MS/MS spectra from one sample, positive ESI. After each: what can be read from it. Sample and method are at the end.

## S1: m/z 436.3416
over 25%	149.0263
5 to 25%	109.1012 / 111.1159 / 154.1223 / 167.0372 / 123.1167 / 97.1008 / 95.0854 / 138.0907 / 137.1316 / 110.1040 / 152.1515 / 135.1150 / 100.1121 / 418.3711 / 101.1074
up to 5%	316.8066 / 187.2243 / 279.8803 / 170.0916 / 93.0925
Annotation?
Best ion formula, uncertain: C26H46NO4+. RT 2346 s.

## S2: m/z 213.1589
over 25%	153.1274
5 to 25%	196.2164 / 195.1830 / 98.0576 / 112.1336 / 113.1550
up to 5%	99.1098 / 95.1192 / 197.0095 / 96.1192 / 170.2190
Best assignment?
Best ion formula, uncertain: C11H21N2O2+. RT 2268 s.
Annotated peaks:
m/z 153.1274 C10H17O+ loss of CH4N2O

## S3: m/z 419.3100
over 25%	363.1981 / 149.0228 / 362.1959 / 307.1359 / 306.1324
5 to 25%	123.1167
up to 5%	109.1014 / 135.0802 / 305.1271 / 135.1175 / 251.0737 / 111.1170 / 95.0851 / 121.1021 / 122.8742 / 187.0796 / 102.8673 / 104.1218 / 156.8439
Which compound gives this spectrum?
Best ion formula, uncertain: C18H35N12+. A better scan would help confirm this. Much of the strong signal is not assigned to this ion. RT 2345 s.

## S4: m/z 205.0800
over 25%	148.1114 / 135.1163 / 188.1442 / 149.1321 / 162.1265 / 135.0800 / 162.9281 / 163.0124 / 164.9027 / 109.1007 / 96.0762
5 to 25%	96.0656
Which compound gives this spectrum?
No formula scored well. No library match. RT 2344 s.

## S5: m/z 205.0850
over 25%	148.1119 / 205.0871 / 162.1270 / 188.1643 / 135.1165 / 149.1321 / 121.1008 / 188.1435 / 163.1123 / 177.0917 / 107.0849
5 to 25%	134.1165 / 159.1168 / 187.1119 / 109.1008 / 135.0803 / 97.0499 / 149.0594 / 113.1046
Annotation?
Best ion formula, uncertain: C12H13O3+. A better scan would help confirm this. RT 2281 s.

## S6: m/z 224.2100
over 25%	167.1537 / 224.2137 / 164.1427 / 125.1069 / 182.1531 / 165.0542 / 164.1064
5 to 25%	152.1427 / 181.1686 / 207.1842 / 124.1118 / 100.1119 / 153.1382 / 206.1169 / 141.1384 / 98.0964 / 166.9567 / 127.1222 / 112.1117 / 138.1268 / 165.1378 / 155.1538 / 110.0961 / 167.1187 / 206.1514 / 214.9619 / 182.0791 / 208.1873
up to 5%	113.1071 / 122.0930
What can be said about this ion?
Best ion formula, uncertain: C13H26N3+. This spectrum alone may not be enough to confirm it. RT 2243 s.
Annotated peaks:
m/z 224.2137 C13H26N3+ precursor
m/z 207.1842 C13H23N2+ loss of NH3
m/z 181.1686 C11H21N2+ loss of C2H5N
m/z 167.1537 C10H19N2+ loss of C3H7N
m/z 165.1378 C10H17N2+ loss of C3H9N
m/z 164.1427 C11H18N+ loss of C2H8N2
m/z 155.1538 C9H19N2+ loss of C4H7N
m/z 153.1382 C9H17N2+ loss of C4H9N
m/z 152.1427 C10H18N+ loss of C3H8N2
m/z 141.1384 C8H17N2+ loss of C5H9N
m/z 138.1268 C9H16N+ loss of C4H10N2
m/z 127.1222 C7H15N2+ loss of C6H11N
m/z 125.1069 C7H13N2+ loss of C6H13N
m/z 124.1118 C8H14N+
m/z 113.1071 C6H13N2+
m/z 112.1117 C7H14N+
m/z 110.0961 C7H12N+
m/z 100.1119 C6H14N+
m/z 98.0964 C6H12N+

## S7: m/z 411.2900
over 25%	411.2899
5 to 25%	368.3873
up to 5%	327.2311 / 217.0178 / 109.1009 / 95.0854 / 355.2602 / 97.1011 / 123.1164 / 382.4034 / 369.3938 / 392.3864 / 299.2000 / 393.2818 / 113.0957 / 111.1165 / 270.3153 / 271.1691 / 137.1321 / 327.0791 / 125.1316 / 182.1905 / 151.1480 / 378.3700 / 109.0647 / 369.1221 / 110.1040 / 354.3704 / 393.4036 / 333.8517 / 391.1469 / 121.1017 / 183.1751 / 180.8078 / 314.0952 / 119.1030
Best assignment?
Small ions: 151.1480 C11H19+, 137.1321 C10H17+, 125.1316 C9H17+, 123.1164 C9H15+, 113.0957 C7H13O+, 111.1165 C8H15+, 109.1009 C8H13+, 109.0647 C7H9O+, 97.1011 C7H13+, 95.0854 C7H11+. No formula scored well. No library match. RT 2248 s.

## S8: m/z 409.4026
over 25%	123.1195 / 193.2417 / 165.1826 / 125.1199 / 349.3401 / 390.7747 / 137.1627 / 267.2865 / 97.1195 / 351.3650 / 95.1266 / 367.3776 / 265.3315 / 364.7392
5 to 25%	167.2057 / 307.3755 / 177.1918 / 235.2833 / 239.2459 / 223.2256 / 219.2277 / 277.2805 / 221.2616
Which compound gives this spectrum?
Composition C27H53O2+; not identified further. A better scan would help confirm this. Much of the strong signal is not assigned to this ion. RT 2285 s.

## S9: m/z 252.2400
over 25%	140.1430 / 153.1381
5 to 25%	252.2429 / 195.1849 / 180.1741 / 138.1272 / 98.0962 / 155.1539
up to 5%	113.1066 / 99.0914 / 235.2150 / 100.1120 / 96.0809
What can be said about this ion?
Likely formula C15H29N3 ([M+H]+, ion C15H30N3+). RT 2344 s.
Annotated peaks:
m/z 252.2429 C15H30N3+ precursor
m/z 195.1849 C12H23N2+ loss of C3H7N
m/z 180.1741 C12H22N+ loss of C3H8N2
m/z 155.1539 C9H19N2+ loss of C6H11N
m/z 153.1381 C9H17N2+ loss of C6H13N
m/z 140.1430 C9H18N+
m/z 138.1272 C9H16N+
m/z 98.0962 C6H12N+

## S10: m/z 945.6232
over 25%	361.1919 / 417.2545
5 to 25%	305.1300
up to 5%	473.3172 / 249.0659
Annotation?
Best ion formula, uncertain: C58H91O6P2+. RT 2335 s.
Annotated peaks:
m/z 417.2545 C25H38O3P+
m/z 361.1919 C21H30O3P+
m/z 305.1300 C17H22O3P+
Chance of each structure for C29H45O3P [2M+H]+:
0.29 bis(2,4-ditert-butylphenyl) methyl phosphite, COP(Oc1ccc(C(C)(C)C)cc1C(C)(C)C)Oc1ccc(C(C)(C)C)cc1C(C)(C)C
0.11 CC(C)(C)c1ccc(OP(C)(=O)Oc2ccc(C(C)(C)C)cc2C(C)(C)C)c(C(C)(C)C)c1
0.60 something else

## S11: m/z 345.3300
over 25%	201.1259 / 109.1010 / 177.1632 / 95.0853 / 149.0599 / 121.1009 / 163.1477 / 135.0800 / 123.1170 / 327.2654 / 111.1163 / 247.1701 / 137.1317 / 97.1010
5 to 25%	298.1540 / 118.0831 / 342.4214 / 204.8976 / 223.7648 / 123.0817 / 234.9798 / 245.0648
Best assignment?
Small ions: 137.1317 C10H17+, 135.0800 C9H11O+, 123.1170 C9H15+, 121.1009 C9H13+, 111.1163 C8H15+, 109.1010 C8H13+, 97.1010 C7H13+, 95.0853 C7H11+. No formula scored well. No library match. RT 2277 s.

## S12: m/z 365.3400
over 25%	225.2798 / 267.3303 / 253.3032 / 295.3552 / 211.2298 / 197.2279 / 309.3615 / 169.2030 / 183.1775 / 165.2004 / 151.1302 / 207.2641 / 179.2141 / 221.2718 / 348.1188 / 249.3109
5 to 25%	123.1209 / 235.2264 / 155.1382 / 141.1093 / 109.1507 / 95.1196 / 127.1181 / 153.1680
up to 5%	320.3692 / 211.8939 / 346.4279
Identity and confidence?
Composition C24H45O2+; not identified further. A better scan would help confirm this. Much of the strong signal is not assigned to this ion. RT 2294 s.

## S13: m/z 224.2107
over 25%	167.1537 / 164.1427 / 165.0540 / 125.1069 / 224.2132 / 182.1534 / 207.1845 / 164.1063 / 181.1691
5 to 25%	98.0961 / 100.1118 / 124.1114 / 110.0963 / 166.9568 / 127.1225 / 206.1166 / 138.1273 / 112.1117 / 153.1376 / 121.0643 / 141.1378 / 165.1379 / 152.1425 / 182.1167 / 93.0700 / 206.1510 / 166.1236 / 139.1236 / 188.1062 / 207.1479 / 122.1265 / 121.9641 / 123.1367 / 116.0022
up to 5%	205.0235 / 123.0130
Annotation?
Likely formula C13H25N3 ([M+H]+, ion C13H26N3+). A better scan would help confirm this. RT 2310 s.
Annotated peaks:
m/z 224.2132 C13H26N3+ precursor
m/z 207.1845 C13H23N2+ loss of NH3
m/z 181.1691 C11H21N2+ loss of C2H5N
m/z 167.1537 C10H19N2+ loss of C3H7N
m/z 165.1379 C10H17N2+ loss of C3H9N
m/z 164.1427 C11H18N+ loss of C2H8N2
m/z 153.1376 C9H17N2+ loss of C4H9N
m/z 152.1425 C10H18N+ loss of C3H8N2
m/z 141.1378 C8H17N2+ loss of C5H9N
m/z 139.1236 C8H15N2+ loss of C5H11N
m/z 138.1273 C9H16N+ loss of C4H10N2
m/z 127.1225 C7H15N2+ loss of C6H11N
m/z 125.1069 C7H13N2+ loss of C6H13N
m/z 124.1114 C8H14N+
m/z 112.1117 C7H14N+
m/z 110.0963 C7H12N+
m/z 100.1118 C6H14N+
m/z 98.0961 C6H12N+
m/z 93.0700 C7H9+

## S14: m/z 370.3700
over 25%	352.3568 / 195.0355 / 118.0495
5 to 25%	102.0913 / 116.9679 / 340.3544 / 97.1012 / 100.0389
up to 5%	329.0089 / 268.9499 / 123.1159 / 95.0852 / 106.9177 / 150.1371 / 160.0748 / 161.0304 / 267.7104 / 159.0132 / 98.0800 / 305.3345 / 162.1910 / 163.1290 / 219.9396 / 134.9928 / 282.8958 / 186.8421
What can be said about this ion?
Small ions: 118.0495 C4H8NO3+, 102.0913 C5H12NO+, 100.0389 C4H6NO2+, 97.1012 C7H13+. No formula scored well. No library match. RT 2239 s.

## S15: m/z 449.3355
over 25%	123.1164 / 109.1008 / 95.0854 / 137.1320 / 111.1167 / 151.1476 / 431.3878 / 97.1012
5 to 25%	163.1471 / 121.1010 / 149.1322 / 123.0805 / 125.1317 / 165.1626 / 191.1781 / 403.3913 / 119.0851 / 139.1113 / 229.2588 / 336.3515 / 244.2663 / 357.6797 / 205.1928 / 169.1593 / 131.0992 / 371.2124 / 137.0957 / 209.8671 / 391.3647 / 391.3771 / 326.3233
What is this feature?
Small ions: 163.1471 C12H19+, 151.1476 C11H19+, 149.1322 C11H17+, 139.1113 C9H15O+, 137.1320 C10H17+, 137.0957 C9H13O+, 125.1317 C9H17+, 123.1164 C9H15+, 123.0805 C8H11O+, 121.1010 C9H13+, 119.0851 C9H11+, 111.1167 C8H15+, 109.1008 C8H13+, 97.1012 C7H13+, 95.0854 C7H11+. No formula scored well. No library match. RT 2260 s.

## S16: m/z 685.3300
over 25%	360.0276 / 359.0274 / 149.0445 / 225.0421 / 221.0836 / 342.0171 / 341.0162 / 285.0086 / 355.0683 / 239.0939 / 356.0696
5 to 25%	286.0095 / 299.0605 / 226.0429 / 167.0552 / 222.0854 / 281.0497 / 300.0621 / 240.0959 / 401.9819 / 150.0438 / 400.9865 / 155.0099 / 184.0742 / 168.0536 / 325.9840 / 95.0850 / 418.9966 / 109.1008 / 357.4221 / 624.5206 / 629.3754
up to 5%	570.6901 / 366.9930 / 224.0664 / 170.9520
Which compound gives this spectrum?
Small ions: 109.1008 C8H13+, 95.0850 C7H11+. No formula scored well. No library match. RT 2249 s.

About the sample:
Organism or sample type: Homo sapiens
Instrument: LTQ Orbitrap Velos
Sample: material: primary human airway epithelial cells; method: lipidomics LC-MS/MS positive mode, HSS T3 column, LTQ Orbitrap Velos; treatment: icMERS-CoV infection; time: 36 h
Project: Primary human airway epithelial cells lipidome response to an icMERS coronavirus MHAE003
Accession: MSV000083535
